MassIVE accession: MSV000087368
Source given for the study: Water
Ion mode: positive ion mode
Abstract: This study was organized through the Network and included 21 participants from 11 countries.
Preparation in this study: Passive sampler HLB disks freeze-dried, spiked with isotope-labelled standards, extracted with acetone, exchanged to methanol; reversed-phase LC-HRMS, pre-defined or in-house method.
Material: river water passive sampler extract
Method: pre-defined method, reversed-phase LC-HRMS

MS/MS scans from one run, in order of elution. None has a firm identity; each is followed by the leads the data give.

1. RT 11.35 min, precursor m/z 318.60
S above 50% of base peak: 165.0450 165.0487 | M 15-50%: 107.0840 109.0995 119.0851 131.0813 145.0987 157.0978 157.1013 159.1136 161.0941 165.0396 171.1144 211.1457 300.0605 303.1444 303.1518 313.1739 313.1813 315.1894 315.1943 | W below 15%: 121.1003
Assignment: Not annotated.

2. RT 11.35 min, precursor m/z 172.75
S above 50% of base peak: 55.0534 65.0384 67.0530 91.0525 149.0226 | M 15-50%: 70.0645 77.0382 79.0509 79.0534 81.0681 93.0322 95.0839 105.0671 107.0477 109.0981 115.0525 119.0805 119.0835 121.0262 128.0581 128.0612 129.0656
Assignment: No annotation.

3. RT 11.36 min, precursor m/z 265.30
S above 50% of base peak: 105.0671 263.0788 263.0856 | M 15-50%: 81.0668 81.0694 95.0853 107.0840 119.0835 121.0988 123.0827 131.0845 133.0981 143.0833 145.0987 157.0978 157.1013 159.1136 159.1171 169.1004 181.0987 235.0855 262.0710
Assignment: No annotation.

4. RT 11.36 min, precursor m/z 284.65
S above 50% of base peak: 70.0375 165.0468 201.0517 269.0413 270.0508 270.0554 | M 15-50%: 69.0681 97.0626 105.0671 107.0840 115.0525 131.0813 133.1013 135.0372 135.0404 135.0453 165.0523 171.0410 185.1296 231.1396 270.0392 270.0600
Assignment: No confident match or formula.

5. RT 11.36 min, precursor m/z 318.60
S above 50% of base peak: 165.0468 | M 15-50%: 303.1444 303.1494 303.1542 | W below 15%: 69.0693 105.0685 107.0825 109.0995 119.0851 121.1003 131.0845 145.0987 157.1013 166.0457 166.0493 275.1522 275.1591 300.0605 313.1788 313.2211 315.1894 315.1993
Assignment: No annotation.

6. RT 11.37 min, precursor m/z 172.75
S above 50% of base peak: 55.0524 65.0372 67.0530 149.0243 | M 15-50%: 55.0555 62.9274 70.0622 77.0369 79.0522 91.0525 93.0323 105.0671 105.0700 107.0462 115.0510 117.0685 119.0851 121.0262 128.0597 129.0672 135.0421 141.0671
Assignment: No annotation.

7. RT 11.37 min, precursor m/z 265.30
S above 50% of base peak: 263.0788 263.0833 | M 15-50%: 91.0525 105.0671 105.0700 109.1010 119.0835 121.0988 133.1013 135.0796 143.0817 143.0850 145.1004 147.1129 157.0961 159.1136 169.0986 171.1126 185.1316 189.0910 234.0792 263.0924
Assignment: Unknown.

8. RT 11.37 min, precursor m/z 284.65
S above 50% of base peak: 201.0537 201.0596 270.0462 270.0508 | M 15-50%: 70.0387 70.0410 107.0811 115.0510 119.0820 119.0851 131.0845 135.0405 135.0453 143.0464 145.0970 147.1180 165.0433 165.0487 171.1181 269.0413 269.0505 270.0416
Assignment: No annotation.

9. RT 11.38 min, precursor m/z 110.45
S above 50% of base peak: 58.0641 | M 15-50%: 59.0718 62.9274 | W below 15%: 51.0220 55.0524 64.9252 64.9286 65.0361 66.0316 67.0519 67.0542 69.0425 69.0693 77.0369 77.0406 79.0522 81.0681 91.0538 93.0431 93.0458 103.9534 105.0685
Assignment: Not annotated.

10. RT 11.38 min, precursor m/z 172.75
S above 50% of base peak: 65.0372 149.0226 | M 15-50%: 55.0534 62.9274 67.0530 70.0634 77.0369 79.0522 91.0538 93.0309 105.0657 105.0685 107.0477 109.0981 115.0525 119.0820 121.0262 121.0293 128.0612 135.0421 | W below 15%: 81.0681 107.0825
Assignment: Not annotated.

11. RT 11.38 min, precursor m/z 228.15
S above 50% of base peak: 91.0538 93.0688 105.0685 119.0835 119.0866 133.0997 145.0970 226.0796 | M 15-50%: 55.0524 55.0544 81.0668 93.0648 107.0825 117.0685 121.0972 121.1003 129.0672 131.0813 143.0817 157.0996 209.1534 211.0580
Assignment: Low-mass fragments fit 121.0972 C4H13N2O2+, 91.0538 C7H7+, 55.0544 C4H7+.

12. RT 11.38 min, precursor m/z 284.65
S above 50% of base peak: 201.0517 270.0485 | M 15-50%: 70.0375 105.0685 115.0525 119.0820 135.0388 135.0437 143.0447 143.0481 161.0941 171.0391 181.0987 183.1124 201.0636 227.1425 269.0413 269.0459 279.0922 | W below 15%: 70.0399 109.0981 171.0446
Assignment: Low-mass fragments fit 70.0399 C2H4N3+.

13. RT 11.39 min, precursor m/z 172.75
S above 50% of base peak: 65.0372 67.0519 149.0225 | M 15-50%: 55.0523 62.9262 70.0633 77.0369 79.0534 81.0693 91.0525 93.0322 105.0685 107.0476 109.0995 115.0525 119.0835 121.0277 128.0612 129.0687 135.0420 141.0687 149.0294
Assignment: Unknown.

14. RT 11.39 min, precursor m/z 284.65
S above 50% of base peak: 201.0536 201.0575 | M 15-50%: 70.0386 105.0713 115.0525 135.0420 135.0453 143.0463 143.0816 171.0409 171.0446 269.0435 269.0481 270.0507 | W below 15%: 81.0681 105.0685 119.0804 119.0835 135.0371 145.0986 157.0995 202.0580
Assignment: No confident match or formula.

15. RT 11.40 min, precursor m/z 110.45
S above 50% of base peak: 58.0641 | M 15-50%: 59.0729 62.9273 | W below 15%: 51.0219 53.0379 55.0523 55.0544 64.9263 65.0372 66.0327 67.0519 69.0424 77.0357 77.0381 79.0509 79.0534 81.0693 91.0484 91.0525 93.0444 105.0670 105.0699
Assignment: No annotation.
